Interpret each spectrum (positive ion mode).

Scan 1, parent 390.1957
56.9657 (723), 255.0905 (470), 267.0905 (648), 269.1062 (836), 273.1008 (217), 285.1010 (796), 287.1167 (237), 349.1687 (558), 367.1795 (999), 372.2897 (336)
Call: Reads as metal adduct ion. Energy setting: 27.5.

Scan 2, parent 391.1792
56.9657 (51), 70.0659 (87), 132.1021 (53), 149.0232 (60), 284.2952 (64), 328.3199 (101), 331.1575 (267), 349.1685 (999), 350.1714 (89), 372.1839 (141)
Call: Mass differences fit C2H2O to 349.1685, C2H4O2 to 331.1575. Low-mass fragments fit 132.1021 C6H14NO2+. Energy setting: 27.5.

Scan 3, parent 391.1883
67.0550 (317, C5H7+), 81.0704 (407, C6H9+), 93.0704 (317, C7H9+), 95.0859 (289, C7H11+), 105.0701 (326, C8H9+), 107.0859 (294, C8H11+), 119.0858 (321, C9H11+), 267.0654 (999), 317.2485 (416), 391.1873 (411, precursor)
Call: Tentative composition C20H32KO5+. Energy setting: 27.5.

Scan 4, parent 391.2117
137.0599 (146, C8H9O2+), 149.0235 (88, C8H5O3+), 151.0756 (999, C9H11O2+), 152.0788 (212), 165.0915 (88, C10H13O2+), 177.0909 (95, C11H13O2+), 183.0654 (145, C9H11O4+), 247.1741 (87), 340.1675 (86), 341.1716 (74)
Call: [M+H]+ of C22H30O6; a weak lead is 2,3-bis[(3,4-dimethoxyphenyl)methyl]butane-1,4-diol, COc1ccc(CC(CO)C(CO)Cc2ccc(OC)c(OC)c2)cc1OC or something close to it. Energy setting: 27.5.
Structure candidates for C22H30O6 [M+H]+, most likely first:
2,3-bis[(3,4-dimethoxyphenyl)methyl]butane-1,4-diol, COc1ccc(CC(CO)C(CO)Cc2ccc(OC)c(OC)c2)cc1OC (39%)
none of these (61%)

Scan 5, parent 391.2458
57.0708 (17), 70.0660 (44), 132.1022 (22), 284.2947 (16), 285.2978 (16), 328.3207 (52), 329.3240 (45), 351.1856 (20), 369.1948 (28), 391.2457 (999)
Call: Low-mass fragments fit 132.1022 C6H14NO2+. Energy setting: 27.5.

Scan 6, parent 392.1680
56.0504 (46, C3H6N+), 70.0659 (33, C4H8N+), 91.0548 (48, C7H7+), 126.0916 (68, C7H12NO+), 158.0814 (31, C7H12NO3+), 160.1122 (214, C11H14N+), 261.0731 (43, C12H14NaO5+), 279.0839 (171, C12H16NaO6+), 374.1571 (80, C18H25NNaO6+), 392.1684 (999, precursor)
Call: Tentative composition C18H27NNaO7+. Energy setting: 27.5.

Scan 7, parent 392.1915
85.0291 (84, C4H5O2+), 102.0555 (42), 103.0546 (36), 107.0495 (369, C7H7O+), 135.0804 (106, C9H11O+), 163.0754 (348, C10H11O2+), 167.0703 (880, C9H11O3+), 195.1014 (281, C11H15O3+), 213.1121 (999, C11H17O4+), 214.1158 (43)
Call: [M+NH4]+ of C17H26O9; a weak lead is Dihydrosyringin, COc1cc(CCCO)cc(OC)c1OC1OC(CO)C(O)C(O)C1O or something close to it. Energy setting: 27.5.
Structure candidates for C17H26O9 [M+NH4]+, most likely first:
Dihydrosyringin, COc1cc(CCCO)cc(OC)c1OC1OC(CO)C(O)C(O)C1O (60%)
none of these (40%)

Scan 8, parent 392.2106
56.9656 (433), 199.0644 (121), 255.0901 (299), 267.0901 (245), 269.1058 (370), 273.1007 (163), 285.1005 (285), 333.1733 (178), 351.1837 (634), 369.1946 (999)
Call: Reads as calcium adduct ion (CaC17H37N2O3Cl+). Energy setting: 27.5.

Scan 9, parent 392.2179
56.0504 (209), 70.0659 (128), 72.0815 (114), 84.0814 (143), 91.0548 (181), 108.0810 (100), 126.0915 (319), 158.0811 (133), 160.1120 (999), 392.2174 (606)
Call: Low-mass fragments fit 160.1120 C11H14N+, 158.0811 C7H12NO3+, 126.0915 C7H12NO+, 108.0810 C7H10N+, 91.0548 C7H7+, 84.0814 C5H10N+. Commonly read as 91.0548 (benzyl or tropylium), though other structures fit. Candidate ion formulas, none certain: C20H30N3O5+ (score 0.35, explains 80%). Energy setting: 27.5.

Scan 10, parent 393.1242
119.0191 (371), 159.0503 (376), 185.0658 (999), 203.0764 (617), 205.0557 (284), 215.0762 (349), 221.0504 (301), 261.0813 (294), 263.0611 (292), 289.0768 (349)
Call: Mass differences fit C5H8O4 to 261.0813. Energy setting: 27.5.

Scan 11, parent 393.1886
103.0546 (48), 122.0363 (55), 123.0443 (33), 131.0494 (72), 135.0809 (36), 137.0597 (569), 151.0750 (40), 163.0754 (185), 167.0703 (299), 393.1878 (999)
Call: Low-mass fragments fit 135.0809 C9H11O+, 123.0443 C7H7O2+, 103.0546 C8H7+. Candidate ion formulas, none certain: C19H30NaO7+ (score 0.28, explains 79%). Energy setting: 27.5.

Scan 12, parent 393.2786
81.0705 (809, C6H9+), 93.0704 (870, C7H9+), 95.0496 (539, C6H7O+), 95.0861 (657, C7H11+), 105.0703 (813, C8H9+), 107.0859 (633, C8H11+), 119.0857 (999, C9H11+), 133.1012 (565, C10H13+), 145.1011 (721, C11H13+), 157.1012 (690, C12H13+)
Call: Ion C27H37O2+, likely [M+H]+ of C27H36O2; structure open. Likely class: Prenol lipids. Energy setting: 27.5.
Structure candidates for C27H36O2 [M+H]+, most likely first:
3-hydroxy-10'-apo-alpha-carotenal, CC(C=CC=O)=CC=CC=C(C)C=CC=C(C)C=CC1C(C)=CC(O)CC1(C)C (37%)
none of these (63%)

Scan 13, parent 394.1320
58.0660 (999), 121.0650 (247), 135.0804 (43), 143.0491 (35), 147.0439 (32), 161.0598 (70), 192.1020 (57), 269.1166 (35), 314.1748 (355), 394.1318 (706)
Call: Mass differences fit SO3 to 314.1748. Low-mass fragments fit 121.0650 C8H9O+. Energy setting: 27.5.

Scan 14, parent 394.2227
81.0704 (79, C6H9+), 133.0649 (202, C9H9O+), 137.0598 (999, C8H9O2+), 147.0803 (92, C10H11O+), 151.0754 (981, C9H11O2+), 163.0756 (114, C10H11O2+), 177.0912 (239, C11H13O2+), 179.1432 (98, C12H19O+), 309.1486 (100, C20H21O3+), 341.1744 (199, C21H25O4+)
Call: [M+NH4]+ of C21H28O6; a weak lead is COc1cc(CC(CO)C(CO)Cc2ccc(OC)c(OC)c2)ccc1O or something close to it. Energy setting: 27.5.

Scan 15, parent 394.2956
57.0708 (146, C4H9+), 71.0863 (114, C5H11+), 85.1019 (73, C6H13+), 89.0604 (126), 108.0812 (172, C7H10N+), 122.0968 (119, C8H12N+), 195.1228 (120), 308.2219 (61, C18H30NO3+), 377.3265 (105), 394.2957 (999, precursor)
Call: Tentative composition C23H40NO4+. Energy setting: 27.5.

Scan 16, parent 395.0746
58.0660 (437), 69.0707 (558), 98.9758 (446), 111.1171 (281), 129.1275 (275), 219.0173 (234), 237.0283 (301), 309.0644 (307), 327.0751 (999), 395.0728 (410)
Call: Low-mass fragments fit 129.1275 C8H17O+, 111.1171 C8H15+. Energy setting: 27.5.

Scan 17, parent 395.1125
263.0705 (69, C17H11O3+), 305.0806 (67, C19H13O4+), 319.0959 (173), 320.1036 (153), 321.1114 (57), 336.0989 (107, C20H16O5+•), 351.1225 (99, C21H19O5+), 364.0934 (62, C21H16O6+•), 365.1013 (54, C21H17O6+), 395.1125 (999, precursor)
Call: Composition C22H19O7+; not identified further. Likely class: Arylnaphthalene lignans. Energy setting: 27.5.

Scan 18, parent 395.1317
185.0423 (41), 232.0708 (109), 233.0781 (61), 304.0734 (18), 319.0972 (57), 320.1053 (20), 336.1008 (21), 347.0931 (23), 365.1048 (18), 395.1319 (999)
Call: [M+Na]+ of C17H24O9; a weak lead is Syringin, COc1cc(C=CCO)cc(OC)c1OC1OC(CO)C(O)C(O)C1O or something close to it. Energy setting: 27.5.

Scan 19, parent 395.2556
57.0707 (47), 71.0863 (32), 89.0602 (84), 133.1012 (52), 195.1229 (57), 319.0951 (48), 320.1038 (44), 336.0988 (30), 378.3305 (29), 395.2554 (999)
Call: Low-mass fragments fit 133.1012 C10H13+, 89.0602 C4H9O2+. Commonly read as 89.0602 (polyethylene glycol unit), though other structures fit. Candidate ion formulas, none certain: C19H40O6P+ (score 0.16, explains 35%). Energy setting: 27.5.

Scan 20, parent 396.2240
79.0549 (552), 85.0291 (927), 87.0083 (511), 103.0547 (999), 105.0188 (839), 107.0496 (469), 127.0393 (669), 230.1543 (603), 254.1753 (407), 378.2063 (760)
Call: Low-mass fragments fit 127.0393 C6H7O3+, 107.0496 C7H7O+, 105.0188 C3H5O4+, 103.0547 C8H7+, 87.0083 C3H3O3+. Energy setting: 27.5.

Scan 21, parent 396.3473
55.0551 (129, C4H7+), 60.0452 (999, C2H6NO+), 67.0549 (184, C5H7+), 69.0707 (118, C5H9+), 81.0705 (173, C6H9+), 95.0860 (139, C7H11+), 142.1227 (288, C8H16NO+), 280.2631 (213, C18H34NO+), 298.2740 (295, C18H36NO2+), 396.3469 (527, precursor)
Call: Probably Cer 24:2;O2, C24H45NO3, as [M+H]+. Energy setting: 27.5.

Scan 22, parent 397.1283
305.0809 (74, C19H13O4+), 307.0959 (79, C19H15O4+), 319.0963 (89, C20H15O4+), 322.1195 (90, C20H18O4+•), 323.1278 (99, C20H19O4+), 338.1144 (56, C20H18O5+•), 348.0990 (85, C21H16O5+•), 353.1382 (72, C21H21O5+), 379.1180 (58, C22H19O6+), 397.1281 (999, precursor)
Call: [M+H]+ of C22H20O7; a weak lead is COc1ccc(-c2c3c(c(O)c4cc(OC)c(OC)cc24)COC3=O)cc1OC or something close to it. Energy setting: 27.5.
Structure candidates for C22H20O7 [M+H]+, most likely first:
COc1ccc(-c2c3c(c(O)c4cc(OC)c(OC)cc24)COC3=O)cc1OC (21%)
COc1cc(OC)cc(-c2c3c(c(O)c4cc(OC)c(OC)cc24)COC3=O)c1 (9%)
COc1ccc(-c2c3c(c(O)c4cc(OC)c(OC)cc24)C(=O)OC3)cc1OC (8%)
COc1cc2cc3c(c(-c4cc(OC)c(OC)c(OC)c4)c2cc1O)C(=O)OC3 (6%)
none of these (56%)

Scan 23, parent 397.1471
137.0597 (102, C8H9O2+), 213.0908 (28, C14H13O2+), 243.1012 (23, C15H15O3+), 249.1461 (79, C13H22NaO3+), 273.1125 (69, C16H17O4+), 283.0599 (52), 293.1360 (158, C14H22NaO5+), 311.1465 (35, C14H24NaO6+), 353.1573 (110, C16H26NaO7+), 397.1461 (999, precursor)
Call: Tentative composition C17H26NaO9+. Energy setting: 27.5.
Structure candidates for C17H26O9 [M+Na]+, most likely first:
CC(CC=CCC(C)C(CC(=O)O)OC(=O)CC(=O)O)C(O)CC(=O)O (15%)
none of these (85%)

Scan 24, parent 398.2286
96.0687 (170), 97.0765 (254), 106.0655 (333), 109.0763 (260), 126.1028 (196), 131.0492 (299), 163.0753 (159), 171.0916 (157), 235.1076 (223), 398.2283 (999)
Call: Candidate ion formulas, none certain: C19H32N3O6+ (score 0.66, explains 91%). Top candidate: [M+H]+ of C19H31N3O6. If C19H32N3O6+: fragments: 235.1076 C12H15N2O3+, 171.0916 C11H11N2+, 163.0753 C10H11O2+, 131.0492 C9H7O+, 126.1028 C6H12N3+, 109.0763 C6H9N2+, 106.0655 C7H8N+, 97.0765 C5H9N2+. Energy setting: 27.5.

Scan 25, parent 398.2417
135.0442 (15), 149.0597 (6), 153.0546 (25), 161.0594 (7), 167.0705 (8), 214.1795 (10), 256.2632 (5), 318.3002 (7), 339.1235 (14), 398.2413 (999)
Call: Low-mass fragments fit 167.0705 C9H11O3+, 153.0546 C8H9O3+. Energy setting: 27.5.

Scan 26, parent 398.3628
55.0551 (75, C4H7+), 60.0452 (999, C2H6NO+), 67.0550 (112, C5H7+), 69.0706 (71, C5H9+), 81.0706 (108, C6H9+), 95.0860 (111, C7H11+), 144.1382 (406, C8H18NO+), 280.2632 (206, C18H34NO+), 298.2737 (281, C18H36NO2+), 398.3625 (571, precursor)
Call: Probably Cer 24:1;O2, C24H47NO3, as [M+H]+. Energy setting: 27.5.

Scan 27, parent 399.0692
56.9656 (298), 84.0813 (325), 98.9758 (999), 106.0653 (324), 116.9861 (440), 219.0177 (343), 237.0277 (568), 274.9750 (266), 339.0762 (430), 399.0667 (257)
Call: Low-mass fragments fit 106.0653 C7H8N+, 84.0813 C5H10N+. Commonly read as 84.0813 (lysine or pipecolate immonium), though other structures fit. Energy setting: 27.5.

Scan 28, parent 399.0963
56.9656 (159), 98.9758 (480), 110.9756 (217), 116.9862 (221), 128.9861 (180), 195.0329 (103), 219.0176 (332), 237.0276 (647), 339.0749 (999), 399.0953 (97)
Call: Reads as calcium adduct ion (CaC17H22NO6Na+). Energy setting: 27.5.

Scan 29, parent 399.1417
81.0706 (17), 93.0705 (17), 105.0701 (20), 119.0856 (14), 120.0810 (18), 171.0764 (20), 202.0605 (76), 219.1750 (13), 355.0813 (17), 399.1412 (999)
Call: Low-mass fragments fit 171.0764 C7H11N2O3+, 120.0810 C8H10N+, 119.0856 C9H11+, 105.0701 C8H9+, 93.0705 C7H9+. Commonly read as 120.0810 (phenylalanine immonium), though other structures fit. Energy setting: 27.5.

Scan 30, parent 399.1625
69.0706 (15, C5H9+), 119.0860 (9, C9H11+), 227.0529 (9, C8H12NaO6+), 243.0476 (46, C8H12NaO7+), 271.0429 (18, C9H12NaO8+), 287.0373 (136, C9H12NaO9+), 289.0522 (11), 313.1621 (20, C14H26NaO6+), 355.1729 (141, C16H28NaO7+), 399.1622 (999, precursor)
Call: Ion C17H28NaO9+, likely [M+Na]+ of C17H28O9; structure open. Energy setting: 27.5.
Structure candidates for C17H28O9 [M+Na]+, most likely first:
CCCCCCCCOC1=C(O)C(=O)OC1(C(=O)C(O)CO)C(O)CO (7%)
C=CC(CCCCC)OC1OC(COC(=O)CC(=O)O)C(O)C(O)C1O (in silico) (7%)
CCCCCCCCOC1=C(OC(=O)C(O)CO)C(C(O)CO)OC1=O (4%)
none of these (82%)

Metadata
Study organism: Rostellularia procumbens
Instrument: Q Exactive
Study: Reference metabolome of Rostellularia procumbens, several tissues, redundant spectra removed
